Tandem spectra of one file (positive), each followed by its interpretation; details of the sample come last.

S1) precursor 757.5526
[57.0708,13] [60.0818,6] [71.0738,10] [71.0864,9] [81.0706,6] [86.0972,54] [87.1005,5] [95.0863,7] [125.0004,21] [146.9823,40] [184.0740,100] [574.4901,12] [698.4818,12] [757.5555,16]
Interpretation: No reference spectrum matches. Formula: undetermined. Losses from the precursor: C3H9N to 698.4818. Fragments with one fitting formula: 95.0863 C7H11+, 86.0972 C5H12N+, 81.0706 C6H9+, 71.0864 C5H11+, 60.0818 C3H10N+, 57.0708 C4H9+. Retention 247 s.

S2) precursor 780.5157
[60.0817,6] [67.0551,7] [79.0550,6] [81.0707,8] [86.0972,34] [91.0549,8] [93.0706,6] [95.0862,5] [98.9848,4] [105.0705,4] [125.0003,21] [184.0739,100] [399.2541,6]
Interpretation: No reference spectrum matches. Formula: undetermined. Fragments with one fitting formula: 93.0706 C7H9+, 91.0549 C7H7+, 86.0972 C5H12N+, 81.0707 C6H9+, 79.0550 C6H7+, 67.0551 C5H7+, 60.0817 C3H10N+. Retention 201 s.

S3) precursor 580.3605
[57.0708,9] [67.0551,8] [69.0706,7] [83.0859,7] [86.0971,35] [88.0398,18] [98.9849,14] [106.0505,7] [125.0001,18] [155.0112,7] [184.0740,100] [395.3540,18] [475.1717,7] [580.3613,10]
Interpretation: Ion C28H55NO9P+, likely [M+H]+ of C28H54NO9P; structure open. Likely class: Glycerophospholipids. A better scan would help confirm this. (p = 0.87). Retention 348 s.
Annotated peaks: m/z 57.0708 C4H9+; m/z 67.0551 C5H7+; m/z 69.0706 C5H9+; m/z 83.0859 C6H11+; m/z 86.0971 C5H12N+; m/z 88.0398 C3H6NO2+; m/z 98.9849 H4O4P+; m/z 106.0505 C3H8NO3+; m/z 125.0001 C2H6O4P+; m/z 155.0112 C3H8O5P+; m/z 184.0740 C5H15NO4P+; m/z 395.3540 C25H47O3+; m/z 580.3613 C28H55NO9P+ (precursor)

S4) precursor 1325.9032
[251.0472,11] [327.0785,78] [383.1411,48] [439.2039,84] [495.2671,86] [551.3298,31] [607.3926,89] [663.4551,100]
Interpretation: Tentative composition C84H127O8P2+. Likely class: Organic phosphoric acids and derivatives. This ion alone may not settle the call. (p = 0.82). Retention 303 s.
Annotated peaks: m/z 251.0472 C12H12O4P+; m/z 383.1411 C15H29O7P2+

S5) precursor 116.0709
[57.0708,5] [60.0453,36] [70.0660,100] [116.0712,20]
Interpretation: Likely Proline, O=C(O)C1CCCN1 (C5H9NO2, [M+H]+). Likely class: Carboxylic acids and derivatives. (p = 0.85). Retention 314 s.
Structure candidates for C5H9NO2 [M+H]+, most likely first: Proline, O=C(O)C1CCCN1 (85%); not listed (15%)
Annotated peaks: m/z 57.0708 C4H9+ loss of CHNO2; m/z 60.0453 C2H6NO+ loss of C3H4O; m/z 70.0660 C4H8N+ pyrrolinium (proline/pyrrolidine immonium); m/z 116.0712 C5H10NO2+ (precursor)

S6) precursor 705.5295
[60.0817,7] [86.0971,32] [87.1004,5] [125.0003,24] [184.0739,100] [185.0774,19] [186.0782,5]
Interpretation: Tentative composition C39H75N2NaO5P+. This ion alone may not settle the call. (p = 0.70). Retention 218 s.
Annotated peaks: m/z 60.0817 C3H10N+; m/z 86.0971 C5H12N+

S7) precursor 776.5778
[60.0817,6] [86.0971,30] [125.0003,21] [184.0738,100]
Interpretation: Ion C42H83NO9P+, likely [M+H]+ of C42H82NO9P; structure open. Likely class: Glycerophospholipids. (p = 0.85). Retention 202 s.
Annotated peaks: m/z 60.0817 C3H10N+; m/z 86.0971 C5H12N+; m/z 125.0003 C2H6O4P+; m/z 184.0738 C5H15NO4P+

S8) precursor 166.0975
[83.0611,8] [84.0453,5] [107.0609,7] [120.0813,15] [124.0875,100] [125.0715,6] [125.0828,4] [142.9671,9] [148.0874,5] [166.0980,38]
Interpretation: Ion C8H12N3O+, likely [M+H]+ of C8H11N3O; structure open. (p = 0.85). Retention 272 s.
Annotated peaks: m/z 83.0611 C4H7N2+ loss of C4H5NO; m/z 84.0453 C4H6NO+ loss of C4H6N2; m/z 107.0609 C6H7N2+ loss of C2H5NO; m/z 124.0875 C6H10N3+ loss of C2H2O; m/z 125.0715 C6H9N2O+ loss of C2H3N; m/z 148.0874 C8H10N3+ loss of H2O; m/z 166.0980 C8H12N3O+ (precursor)

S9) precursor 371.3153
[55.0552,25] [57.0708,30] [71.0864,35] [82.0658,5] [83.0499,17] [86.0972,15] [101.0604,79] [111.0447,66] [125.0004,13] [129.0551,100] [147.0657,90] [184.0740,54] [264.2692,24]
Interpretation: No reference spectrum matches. Formula: undetermined. Fragments with one fitting formula: 111.0447 C6H7O2+, 101.0604 C5H9O2+, 86.0972 C5H12N+, 83.0499 C5H7O+, 82.0658 C5H8N+, 71.0864 C5H11+, 57.0708 C4H9+, 55.0552 C4H7+. Retention 218 s.

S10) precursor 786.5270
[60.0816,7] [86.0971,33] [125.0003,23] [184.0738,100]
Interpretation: Probably PC 34:4;O2, C42H76NO10P, as [M+H]+. (p = 0.80). Retention 195 s.
Annotated peaks: m/z 60.0816 C3H10N+; m/z 86.0971 C5H12N+; m/z 125.0003 C2H6O4P+; m/z 184.0738 C5H15NO4P+

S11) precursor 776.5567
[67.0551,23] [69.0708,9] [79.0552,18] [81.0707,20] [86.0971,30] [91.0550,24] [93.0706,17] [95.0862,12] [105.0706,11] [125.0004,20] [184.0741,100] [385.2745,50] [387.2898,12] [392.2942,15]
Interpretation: Tentative composition C45H79NO7P+. Likely class: Glycerophospholipids. (p = 0.85). Retention 324 s.
Annotated peaks: m/z 67.0551 C5H7+; m/z 69.0708 C5H9+; m/z 79.0552 C6H7+; m/z 81.0707 C6H9+; m/z 86.0971 C5H12N+; m/z 91.0550 C7H7+; m/z 93.0706 C7H9+; m/z 95.0862 C7H11+; m/z 105.0706 C8H9+; m/z 125.0004 C2H6O4P+; m/z 184.0741 C5H15NO4P+; m/z 392.2942 C20H43NO4P+

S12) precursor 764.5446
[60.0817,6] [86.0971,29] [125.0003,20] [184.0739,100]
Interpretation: Tentative composition C40H79NO10P+. (p = 0.59). Retention 202 s.
Annotated peaks: m/z 60.0817 C3H10N+; m/z 86.0971 C5H12N+; m/z 125.0003 C2H6O4P+; m/z 184.0739 C5H15NO4P+

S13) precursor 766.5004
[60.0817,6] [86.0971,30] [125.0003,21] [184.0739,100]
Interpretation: A weak lead: PC 34:6;O, C42H72NO9P, [M+H]+. (p = 0.67). Retention 197 s.
Annotated peaks: m/z 60.0817 C3H10N+; m/z 86.0971 C5H12N+; m/z 125.0003 C2H6O4P+; m/z 184.0739 C5H15NO4P+

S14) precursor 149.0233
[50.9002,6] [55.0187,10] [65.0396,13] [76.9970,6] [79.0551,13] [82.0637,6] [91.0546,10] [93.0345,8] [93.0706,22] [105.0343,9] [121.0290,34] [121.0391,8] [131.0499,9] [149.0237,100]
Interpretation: Ion formula C8H5O3+; adduct and structure open. Retention 349 s.

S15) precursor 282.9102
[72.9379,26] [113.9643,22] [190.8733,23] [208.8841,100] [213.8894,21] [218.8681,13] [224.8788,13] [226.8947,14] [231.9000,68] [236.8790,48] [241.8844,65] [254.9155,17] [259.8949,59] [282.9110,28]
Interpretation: Likely inorganic or metal-containing ion. (p = 0.80). Retention 366 s.

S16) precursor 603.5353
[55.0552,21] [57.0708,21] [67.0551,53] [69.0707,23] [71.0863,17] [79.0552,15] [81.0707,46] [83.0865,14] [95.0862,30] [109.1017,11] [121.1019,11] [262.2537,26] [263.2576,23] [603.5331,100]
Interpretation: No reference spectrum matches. Formula: undetermined. Fragments with one fitting formula: 121.1019 C9H13+, 109.1017 C8H13+, 95.0862 C7H11+, 83.0865 C6H11+, 81.0707 C6H9+, 79.0552 C6H7+, 71.0863 C5H11+, 69.0707 C5H9+, 67.0551 C5H7+, 57.0708 C4H9+, 55.0552 C4H7+. Retention 296 s.

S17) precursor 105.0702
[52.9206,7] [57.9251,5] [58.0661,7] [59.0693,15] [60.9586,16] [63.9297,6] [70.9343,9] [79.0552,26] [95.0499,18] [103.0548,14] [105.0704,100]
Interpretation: Ion formula C8H9+; adduct and structure open. Retention 373 s.

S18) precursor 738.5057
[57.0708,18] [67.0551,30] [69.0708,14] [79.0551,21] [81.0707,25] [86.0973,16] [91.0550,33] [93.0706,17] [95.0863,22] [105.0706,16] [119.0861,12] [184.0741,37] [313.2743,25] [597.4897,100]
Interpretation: Ion formula C41H73NO8P+; adduct and structure open. Likely class: Glycerophospholipids. (p = 0.98). Retention 222 s.
Annotated peaks: m/z 57.0708 C4H9+; m/z 67.0551 C5H7+; m/z 69.0708 C5H9+; m/z 79.0551 C6H7+; m/z 81.0707 C6H9+; m/z 86.0973 C5H12N+; m/z 91.0550 C7H7+; m/z 93.0706 C7H9+; m/z 95.0863 C7H11+; m/z 105.0706 C8H9+; m/z 119.0861 C9H11+; m/z 184.0741 C5H15NO4P+; m/z 313.2743 C19H37O3+

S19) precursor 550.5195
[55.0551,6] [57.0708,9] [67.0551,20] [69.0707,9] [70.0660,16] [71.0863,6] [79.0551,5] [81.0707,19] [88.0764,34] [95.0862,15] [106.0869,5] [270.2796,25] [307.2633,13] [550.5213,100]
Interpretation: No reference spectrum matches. Candidate ion formulas, none certain: C35H68NO3+, score 0.86. If right, neutral C35H67NO3, [M+H]+. If C35H68NO3+: fragment formulas: 270.2796 C17H36NO+, 106.0869 C4H12NO2+, 95.0862 C7H11+, 88.0764 C4H10NO+, 81.0707 C6H9+, 79.0551 C6H7+, 71.0863 C5H11+, 70.0660 C4H8N+, 69.0707 C5H9+, 67.0551 C5H7+, 57.0708 C4H9+, 55.0551 C4H7+. Retention 209 s.

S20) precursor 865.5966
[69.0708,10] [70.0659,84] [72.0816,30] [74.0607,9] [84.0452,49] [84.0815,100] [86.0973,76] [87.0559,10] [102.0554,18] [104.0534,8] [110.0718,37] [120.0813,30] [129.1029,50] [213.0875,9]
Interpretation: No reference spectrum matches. Formula: undetermined. Fragments with one fitting formula: 129.1029 C6H13N2O+, 120.0813 C8H10N+, 110.0718 C5H8N3+, 102.0554 C4H8NO2+, 87.0559 C3H7N2O+, 86.0973 C5H12N+, 84.0815 C5H10N+, 84.0452 C4H6NO+, 74.0607 C3H8NO+, 72.0816 C4H10N+, 70.0659 C4H8N+, 69.0708 C5H9+. Often a marker: 120.0813 (phenylalanine immonium), 110.0718 (histidine immonium), 86.0973 (leucine or isoleucine immonium); isomers are possible. Retention 360 s.

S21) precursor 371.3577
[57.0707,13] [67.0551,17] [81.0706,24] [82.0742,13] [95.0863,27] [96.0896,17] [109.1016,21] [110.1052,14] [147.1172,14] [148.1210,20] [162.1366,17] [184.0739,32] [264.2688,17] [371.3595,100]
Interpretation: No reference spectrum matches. Formula: undetermined. Fragments with one fitting formula: 147.1172 C11H15+, 109.1016 C8H13+, 95.0863 C7H11+, 81.0706 C6H9+, 67.0551 C5H7+, 57.0707 C4H9+. Retention 242 s.

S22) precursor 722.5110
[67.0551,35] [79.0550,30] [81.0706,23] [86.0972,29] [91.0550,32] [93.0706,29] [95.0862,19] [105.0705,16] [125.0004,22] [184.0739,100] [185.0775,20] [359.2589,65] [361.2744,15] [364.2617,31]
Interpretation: Tentative composition C41H73NO7P+. Likely class: Glycerophospholipids. (p = 0.87). Retention 226 s.
Annotated peaks: m/z 67.0551 C5H7+; m/z 79.0550 C6H7+; m/z 81.0706 C6H9+; m/z 86.0972 C5H12N+; m/z 91.0550 C7H7+; m/z 93.0706 C7H9+; m/z 95.0862 C7H11+; m/z 105.0705 C8H9+; m/z 125.0004 C2H6O4P+; m/z 184.0739 C5H15NO4P+; m/z 359.2589 C23H35O3+; m/z 361.2744 C23H37O3+; m/z 364.2617 C18H39NO4P+

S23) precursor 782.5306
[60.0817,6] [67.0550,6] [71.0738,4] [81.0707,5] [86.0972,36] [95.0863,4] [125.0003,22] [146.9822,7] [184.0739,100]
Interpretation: Tentative composition C43H77NO9P+. Retention 212 s.
Annotated peaks: m/z 60.0817 C3H10N+; m/z 67.0550 C5H7+; m/z 81.0707 C6H9+; m/z 86.0972 C5H12N+; m/z 95.0863 C7H11+; m/z 125.0003 C2H6O4P+; m/z 184.0739 C5H15NO4P+

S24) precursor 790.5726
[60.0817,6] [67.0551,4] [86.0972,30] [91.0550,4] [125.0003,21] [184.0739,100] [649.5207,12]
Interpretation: Tentative composition C44H82NNaO7P+. Likely class: Glycerophospholipids. This ion alone may not settle the call. (p = 0.81). Retention 231 s.
Annotated peaks: m/z 60.0817 C3H10N+; m/z 67.0551 C5H7+; m/z 86.0972 C5H12N+; m/z 91.0550 C7H7+

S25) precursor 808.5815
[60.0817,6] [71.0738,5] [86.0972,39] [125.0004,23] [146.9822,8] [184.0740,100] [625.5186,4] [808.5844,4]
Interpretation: Tentative composition C44H84NNaO8P+. (p = 0.52). Retention 251 s.
Annotated peaks: m/z 60.0817 C3H10N+; m/z 86.0972 C5H12N+; m/z 146.9822 C2H5NaO4P+; m/z 808.5844 C44H84NNaO8P+ (precursor)

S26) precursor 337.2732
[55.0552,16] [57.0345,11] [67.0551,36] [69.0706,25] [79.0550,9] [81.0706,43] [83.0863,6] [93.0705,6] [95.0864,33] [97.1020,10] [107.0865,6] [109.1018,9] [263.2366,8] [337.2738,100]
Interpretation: Probably MG 18:2, C21H38O4, as [M+H-H2O]+. (p = 0.89). Retention 275 s.
Annotated peaks: m/z 55.0552 C4H7+; m/z 57.0345 C3H5O+; m/z 67.0551 C5H7+; m/z 69.0706 C5H9+; m/z 79.0550 C6H7+; m/z 81.0706 C6H9+; m/z 83.0863 C6H11+; m/z 93.0705 C7H9+; m/z 95.0864 C7H11+; m/z 97.1020 C7H13+; m/z 107.0865 C8H11+; m/z 109.1018 C8H13+; m/z 337.2738 C21H37O3+ (precursor)

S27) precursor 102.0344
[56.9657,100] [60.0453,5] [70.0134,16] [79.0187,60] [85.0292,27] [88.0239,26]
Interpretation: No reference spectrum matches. Formula: undetermined. Retention 416 s.

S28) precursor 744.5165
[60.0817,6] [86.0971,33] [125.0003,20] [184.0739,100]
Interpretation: A weak lead: PC 32:3;O, C40H74NO9P, [M+H]+. (p = 0.57). Retention 201 s.
Annotated peaks: m/z 60.0817 C3H10N+; m/z 86.0971 C5H12N+; m/z 125.0003 C2H6O4P+; m/z 184.0739 C5H15NO4P+

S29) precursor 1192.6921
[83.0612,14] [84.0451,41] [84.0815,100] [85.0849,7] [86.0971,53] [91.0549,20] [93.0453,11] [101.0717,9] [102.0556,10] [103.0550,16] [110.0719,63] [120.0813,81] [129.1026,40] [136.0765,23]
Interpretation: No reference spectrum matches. Formula: undetermined. Fragments with one fitting formula: 136.0765 C8H10NO+, 120.0813 C8H10N+, 110.0719 C5H8N3+, 103.0550 C8H7+, 102.0556 C4H8NO2+, 101.0717 C4H9N2O+, 93.0453 C5H5N2+, 91.0549 C7H7+, 86.0971 C5H12N+, 84.0815 C5H10N+, 84.0451 C4H6NO+, 83.0612 C4H7N2+. Often a marker: 136.0765 (tyrosine immonium), 120.0813 (phenylalanine immonium), 110.0719 (histidine immonium); isomers are possible. Retention 364 s.

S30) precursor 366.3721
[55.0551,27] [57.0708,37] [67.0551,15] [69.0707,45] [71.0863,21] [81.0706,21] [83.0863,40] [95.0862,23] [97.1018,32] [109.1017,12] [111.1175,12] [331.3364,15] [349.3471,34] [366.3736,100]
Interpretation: Ion C24H48NO+, likely [M+H]+ of C24H47NO; structure open. Likely class: Fatty Acyls. (p = 0.95). Retention 223 s.
Annotated peaks: m/z 55.0551 C4H7+; m/z 57.0708 C4H9+; m/z 67.0551 C5H7+; m/z 69.0707 C5H9+; m/z 71.0863 C5H11+; m/z 81.0706 C6H9+; m/z 83.0863 C6H11+; m/z 95.0862 C7H11+; m/z 97.1018 C7H13+; m/z 109.1017 C8H13+; m/z 111.1175 C8H15+; m/z 331.3364 C24H43+ loss of H2O + NH3; m/z 349.3471 C24H45O+ loss of NH3; m/z 366.3736 C24H48NO+ (precursor)

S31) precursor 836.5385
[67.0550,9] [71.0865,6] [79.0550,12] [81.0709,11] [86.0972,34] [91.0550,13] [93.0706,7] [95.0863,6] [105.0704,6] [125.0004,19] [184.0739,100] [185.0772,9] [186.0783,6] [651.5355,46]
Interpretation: Ion C46H79NO10P+, likely [M+H]+ of C46H78NO10P; structure open. A better scan would help confirm this. (p = 0.75). Retention 227 s.
Annotated peaks: m/z 67.0550 C5H7+; m/z 71.0865 C5H11+; m/z 79.0550 C6H7+; m/z 81.0709 C6H9+; m/z 86.0972 C5H12N+; m/z 91.0550 C7H7+; m/z 93.0706 C7H9+; m/z 95.0863 C7H11+; m/z 105.0704 C8H9+; m/z 125.0004 C2H6O4P+; m/z 184.0739 C5H15NO4P+

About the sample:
Organism or sample type: Mus musculus
MS platform: Q Exactive Plus
Study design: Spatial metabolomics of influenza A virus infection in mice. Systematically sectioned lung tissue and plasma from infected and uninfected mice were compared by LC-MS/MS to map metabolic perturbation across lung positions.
Health: influenza
Treatment: influenza A virus infection
Material: lung tissue
Method: C8 reverse phase, positive polarity, ddMS2, Q Exactive Plus
Latitude and longitude as deposited: 35.19 N, 97.44 W
Extract: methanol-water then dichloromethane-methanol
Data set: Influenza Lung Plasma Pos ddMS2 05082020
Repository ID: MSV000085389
